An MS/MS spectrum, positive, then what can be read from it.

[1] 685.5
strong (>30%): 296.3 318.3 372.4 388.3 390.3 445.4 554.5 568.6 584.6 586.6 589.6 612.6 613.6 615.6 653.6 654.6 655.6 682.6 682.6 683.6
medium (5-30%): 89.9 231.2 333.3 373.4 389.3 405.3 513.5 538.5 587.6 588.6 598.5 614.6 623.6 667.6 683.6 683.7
Likely inorganic or metal-containing ion. RT 672 s.

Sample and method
Species: Cyanobacteria
Acquired on: maXis
Study design: A collection of cyanobacterial samples (plate 31) analysed by LC-MS/MS on a maXis instrument for GNPS molecular networking. Runs are fractions or extracts of different cyanobacterial strains, with no designed comparison between conditions.
Method: maXis instrument
Study: Cyanobacterial collection Plate31
Keywords: cyanobacteria
